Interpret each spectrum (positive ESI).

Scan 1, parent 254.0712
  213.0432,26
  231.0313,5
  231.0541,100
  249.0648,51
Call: Reads as metal adduct ion. (p = 0.73). Eluted at 16.7 min.

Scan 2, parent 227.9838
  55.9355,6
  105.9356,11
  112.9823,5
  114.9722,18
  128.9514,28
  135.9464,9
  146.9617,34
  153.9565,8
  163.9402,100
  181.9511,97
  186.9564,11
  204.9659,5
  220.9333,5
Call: Reads as inorganic or metal-containing ion. (p = 0.80). Eluted at 16.7 min.

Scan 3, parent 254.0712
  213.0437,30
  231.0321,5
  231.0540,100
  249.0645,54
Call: Reads as metal adduct ion. (p = 0.73). Eluted at 16.7 min.

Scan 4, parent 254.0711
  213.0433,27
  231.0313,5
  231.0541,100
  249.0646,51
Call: Reads as metal adduct ion. (p = 0.73). Eluted at 16.7 min.

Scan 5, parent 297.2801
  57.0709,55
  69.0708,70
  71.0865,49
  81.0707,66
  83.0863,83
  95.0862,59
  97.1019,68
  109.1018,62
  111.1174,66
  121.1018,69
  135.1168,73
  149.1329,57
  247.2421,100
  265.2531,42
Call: Ion formula C19H37O2+; adduct and structure open. (p = 1.00). Eluted at 16.7 min.
Peak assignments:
  m/z 57.0709 C4H9+
  m/z 69.0708 C5H9+
  m/z 71.0865 C5H11+
  m/z 81.0707 C6H9+
  m/z 83.0863 C6H11+
  m/z 95.0862 C7H11+
  m/z 97.1019 C7H13+
  m/z 109.1018 C8H13+
  m/z 111.1174 C8H15+
  m/z 121.1018 C9H13+
  m/z 135.1168 C10H15+
  m/z 149.1329 C11H17+
  m/z 265.2531 C18H33O+ (CH4O lost)

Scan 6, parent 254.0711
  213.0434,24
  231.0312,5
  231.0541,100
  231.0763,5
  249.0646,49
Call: Reads as metal adduct ion. (p = 0.73). Eluted at 16.7 min.

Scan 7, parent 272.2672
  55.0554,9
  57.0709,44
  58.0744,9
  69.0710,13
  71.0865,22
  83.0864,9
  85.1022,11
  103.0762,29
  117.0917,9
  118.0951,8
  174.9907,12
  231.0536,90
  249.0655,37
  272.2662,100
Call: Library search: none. No confident formula. By mass alone: 71.0865 C5H11+. Eluted at 16.8 min.

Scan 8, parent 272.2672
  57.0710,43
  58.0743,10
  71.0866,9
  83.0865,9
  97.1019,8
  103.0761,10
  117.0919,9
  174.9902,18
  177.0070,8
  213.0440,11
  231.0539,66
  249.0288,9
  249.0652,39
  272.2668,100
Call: Ion formula probably C17H35O2+. The selected precursor is its M+1 isotope peak. Eluted at 16.8 min.

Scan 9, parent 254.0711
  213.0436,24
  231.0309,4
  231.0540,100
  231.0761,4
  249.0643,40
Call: Reads as metal adduct ion. (p = 0.73). Eluted at 16.8 min.

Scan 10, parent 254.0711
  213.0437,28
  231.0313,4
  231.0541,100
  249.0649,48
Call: Reads as metal adduct ion. (p = 0.73). Eluted at 16.8 min.

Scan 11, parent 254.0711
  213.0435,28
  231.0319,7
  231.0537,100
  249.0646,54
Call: Reads as metal adduct ion. (p = 0.73). Eluted at 16.8 min.

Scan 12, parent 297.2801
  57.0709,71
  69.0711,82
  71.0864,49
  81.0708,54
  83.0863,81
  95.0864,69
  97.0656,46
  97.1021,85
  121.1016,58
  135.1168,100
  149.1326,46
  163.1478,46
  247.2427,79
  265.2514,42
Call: A weak lead: FA 18:1 methyl ester, C19H36O2, [M+H]+. (p = 0.64). Eluted at 16.8 min.
Peak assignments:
  m/z 57.0709 C4H9+
  m/z 69.0711 C5H9+
  m/z 71.0864 C5H11+
  m/z 81.0708 C6H9+
  m/z 83.0863 C6H11+
  m/z 95.0864 C7H11+
  m/z 97.0656 C6H9O+
  m/z 97.1021 C7H13+
  m/z 121.1016 C9H13+
  m/z 135.1168 C10H15+
  m/z 149.1326 C11H17+
  m/z 247.2427 C18H31+ (CH6O2 lost)

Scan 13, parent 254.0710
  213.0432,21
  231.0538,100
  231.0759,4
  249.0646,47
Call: Reads as metal adduct ion. (p = 0.73). Eluted at 16.9 min.

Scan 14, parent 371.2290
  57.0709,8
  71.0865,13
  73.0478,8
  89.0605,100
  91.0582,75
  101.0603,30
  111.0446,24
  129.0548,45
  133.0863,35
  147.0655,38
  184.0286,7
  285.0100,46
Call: [M+H]+ of C16H34O9, probably Octaethylene glycol, OCCOCCOCCOCCOCCOCCOCCOCCO. (p = 0.86). Eluted at 16.9 min.
Peak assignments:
  m/z 57.0709 C4H9+
  m/z 71.0865 C5H11+
  m/z 89.0605 C4H9O2+
  m/z 101.0603 C5H9O2+
  m/z 111.0446 C6H7O2+
  m/z 129.0548 C6H9O3+
  m/z 133.0863 C6H13O3+
  m/z 147.0655 C6H11O4+
Ranked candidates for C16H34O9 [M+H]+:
  86% Octaethylene glycol, OCCOCCOCCOCCOCCOCCOCCOCCO
  14% other

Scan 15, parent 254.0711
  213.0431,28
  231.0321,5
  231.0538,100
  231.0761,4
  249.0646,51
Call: Reads as metal adduct ion. (p = 0.73). Eluted at 16.9 min.

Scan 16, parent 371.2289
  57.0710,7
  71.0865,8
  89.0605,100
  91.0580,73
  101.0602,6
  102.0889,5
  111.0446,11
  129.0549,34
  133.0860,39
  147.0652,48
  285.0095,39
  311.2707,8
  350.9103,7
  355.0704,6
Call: [M+H]+ of C16H34O9, probably Octaethylene glycol, OCCOCCOCCOCCOCCOCCOCCOCCO. (p = 0.84). Eluted at 16.9 min.
Peak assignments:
  m/z 57.0710 C4H9+
  m/z 71.0865 C5H11+
  m/z 89.0605 C4H9O2+
  m/z 101.0602 C5H9O2+
  m/z 111.0446 C6H7O2+
  m/z 129.0549 C6H9O3+
  m/z 133.0860 C6H13O3+
  m/z 147.0652 C6H11O4+
Ranked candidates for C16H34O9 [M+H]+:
  84% Octaethylene glycol, OCCOCCOCCOCCOCCOCCOCCOCCO
  16% other

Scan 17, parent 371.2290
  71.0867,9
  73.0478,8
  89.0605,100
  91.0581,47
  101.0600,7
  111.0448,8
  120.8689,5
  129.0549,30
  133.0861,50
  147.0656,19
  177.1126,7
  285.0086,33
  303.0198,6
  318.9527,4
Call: [M+H]+ of C16H34O9, probably Octaethylene glycol, OCCOCCOCCOCCOCCOCCOCCOCCO. (p = 0.87). Eluted at 16.9 min.
Peak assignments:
  m/z 71.0867 C5H11+
  m/z 89.0605 C4H9O2+
  m/z 101.0600 C5H9O2+
  m/z 111.0448 C6H7O2+
  m/z 129.0549 C6H9O3+
  m/z 133.0861 C6H13O3+
  m/z 147.0656 C6H11O4+
  m/z 177.1126 C8H17O4+
Ranked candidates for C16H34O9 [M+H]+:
  87% Octaethylene glycol, OCCOCCOCCOCCOCCOCCOCCOCCO
  13% other

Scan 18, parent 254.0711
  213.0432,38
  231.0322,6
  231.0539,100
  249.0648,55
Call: Reads as metal adduct ion. (p = 0.73). Eluted at 16.9 min.

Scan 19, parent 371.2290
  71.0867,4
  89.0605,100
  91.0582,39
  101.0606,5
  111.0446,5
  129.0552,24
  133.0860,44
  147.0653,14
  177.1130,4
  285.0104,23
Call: [M+H]+ of C16H34O9, probably Octaethylene glycol, OCCOCCOCCOCCOCCOCCOCCOCCO. (p = 0.86). Eluted at 16.9 min.
Peak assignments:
  m/z 71.0867 C5H11+
  m/z 89.0605 C4H9O2+
  m/z 101.0606 C5H9O2+
  m/z 111.0446 C6H7O2+
  m/z 129.0552 C6H9O3+
  m/z 133.0860 C6H13O3+
  m/z 147.0653 C6H11O4+
  m/z 177.1130 C8H17O4+
Ranked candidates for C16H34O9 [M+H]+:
  86% Octaethylene glycol, OCCOCCOCCOCCOCCOCCOCCOCCO
  14% other

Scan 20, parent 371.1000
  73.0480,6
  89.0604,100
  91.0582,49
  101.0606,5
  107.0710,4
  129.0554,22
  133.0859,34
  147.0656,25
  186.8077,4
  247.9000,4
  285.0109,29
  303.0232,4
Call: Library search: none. No confident formula. By mass alone: 129.0554 C6H9O3+, 101.0606 C5H9O2+, 89.0604 C4H9O2+. Often a marker: 89.0604 (polyethylene glycol unit); isomers are possible. Eluted at 16.9 min.

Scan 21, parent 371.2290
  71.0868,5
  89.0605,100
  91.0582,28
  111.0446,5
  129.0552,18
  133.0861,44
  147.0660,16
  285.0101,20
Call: [M+H]+ of C16H34O9, probably Octaethylene glycol, OCCOCCOCCOCCOCCOCCOCCOCCO. (p = 0.87). Eluted at 16.9 min.
Peak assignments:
  m/z 71.0868 C5H11+
  m/z 89.0605 C4H9O2+
  m/z 111.0446 C6H7O2+
  m/z 129.0552 C6H9O3+
  m/z 133.0861 C6H13O3+
  m/z 147.0660 C6H11O4+
Ranked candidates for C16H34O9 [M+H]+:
  87% Octaethylene glycol, OCCOCCOCCOCCOCCOCCOCCOCCO
  13% other

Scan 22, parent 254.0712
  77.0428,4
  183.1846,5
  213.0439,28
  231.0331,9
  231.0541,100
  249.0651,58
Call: Reads as metal adduct ion. (p = 0.73). Eluted at 17.0 min.

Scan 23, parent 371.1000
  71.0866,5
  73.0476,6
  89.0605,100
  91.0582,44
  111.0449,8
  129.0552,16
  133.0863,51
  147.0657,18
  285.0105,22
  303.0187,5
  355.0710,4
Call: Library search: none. No confident formula. By mass alone: 133.0863 C6H13O3+, 129.0552 C6H9O3+, 111.0449 C6H7O2+, 89.0605 C4H9O2+. Often a marker: 133.0863 (polyethylene glycol unit), 89.0605 (polyethylene glycol unit); isomers are possible. Eluted at 17.0 min.

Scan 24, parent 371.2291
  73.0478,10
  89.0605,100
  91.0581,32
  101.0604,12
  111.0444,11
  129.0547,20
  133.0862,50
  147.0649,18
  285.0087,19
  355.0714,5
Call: [M+H]+ of C16H34O9, probably Octaethylene glycol, OCCOCCOCCOCCOCCOCCOCCOCCO. (p = 0.87). Eluted at 17.0 min.
Peak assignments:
  m/z 89.0605 C4H9O2+
  m/z 101.0604 C5H9O2+
  m/z 111.0444 C6H7O2+
  m/z 129.0547 C6H9O3+
  m/z 133.0862 C6H13O3+
Ranked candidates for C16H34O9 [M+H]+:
  87% Octaethylene glycol, OCCOCCOCCOCCOCCOCCOCCOCCO
  13% other

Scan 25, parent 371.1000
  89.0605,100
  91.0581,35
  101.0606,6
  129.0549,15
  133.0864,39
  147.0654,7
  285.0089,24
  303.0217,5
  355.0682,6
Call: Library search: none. No confident formula. By mass alone: 133.0864 C6H13O3+, 129.0549 C6H9O3+, 101.0606 C5H9O2+, 89.0605 C4H9O2+. Often a marker: 133.0864 (polyethylene glycol unit), 89.0605 (polyethylene glycol unit); isomers are possible. Eluted at 17.0 min.

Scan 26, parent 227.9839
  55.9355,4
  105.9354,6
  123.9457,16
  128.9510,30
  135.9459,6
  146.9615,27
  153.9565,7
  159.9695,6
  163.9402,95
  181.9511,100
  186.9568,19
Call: Reads as inorganic or metal-containing ion. (p = 0.80). Eluted at 17.0 min.

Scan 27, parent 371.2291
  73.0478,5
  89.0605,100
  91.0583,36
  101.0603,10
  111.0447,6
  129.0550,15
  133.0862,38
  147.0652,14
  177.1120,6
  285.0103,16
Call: [M+H]+ of C16H34O9, probably Octaethylene glycol, OCCOCCOCCOCCOCCOCCOCCOCCO. Likely class: Organooxygen compounds. (p = 0.87). Eluted at 17.0 min.
Peak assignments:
  m/z 89.0605 C4H9O2+
  m/z 101.0603 C5H9O2+
  m/z 111.0447 C6H7O2+
  m/z 129.0550 C6H9O3+
  m/z 133.0862 C6H13O3+
  m/z 147.0652 C6H11O4+
Ranked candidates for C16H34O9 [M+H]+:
  87% Octaethylene glycol, OCCOCCOCCOCCOCCOCCOCCOCCO
  13% other

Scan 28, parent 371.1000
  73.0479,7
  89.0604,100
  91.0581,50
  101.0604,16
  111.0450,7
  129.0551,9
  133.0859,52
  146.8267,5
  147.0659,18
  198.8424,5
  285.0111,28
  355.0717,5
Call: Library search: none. No confident formula. By mass alone: 147.0659 C6H11O4+, 129.0551 C6H9O3+, 111.0450 C6H7O2+, 101.0604 C5H9O2+, 89.0604 C4H9O2+. Often a marker: 89.0604 (polyethylene glycol unit); isomers are possible. Eluted at 17.0 min.

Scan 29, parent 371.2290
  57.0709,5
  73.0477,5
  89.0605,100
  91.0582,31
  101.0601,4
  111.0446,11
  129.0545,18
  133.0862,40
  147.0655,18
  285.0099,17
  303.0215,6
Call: [M+H]+ of C16H34O9, probably Octaethylene glycol, OCCOCCOCCOCCOCCOCCOCCOCCO. (p = 0.87). Eluted at 17.0 min.
Peak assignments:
  m/z 57.0709 C4H9+
  m/z 89.0605 C4H9O2+
  m/z 101.0601 C5H9O2+
  m/z 111.0446 C6H7O2+
  m/z 129.0545 C6H9O3+
  m/z 133.0862 C6H13O3+
  m/z 147.0655 C6H11O4+
Ranked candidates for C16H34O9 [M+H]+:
  87% Octaethylene glycol, OCCOCCOCCOCCOCCOCCOCCOCCO
  13% other

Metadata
Source: Streptomyces coelicolor
Acquired on: Diones UltiMate 3000
Preparation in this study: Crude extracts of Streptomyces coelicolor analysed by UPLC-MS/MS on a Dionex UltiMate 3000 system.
Project: Streptomyces data August 2019
Keywords: Streptomyces
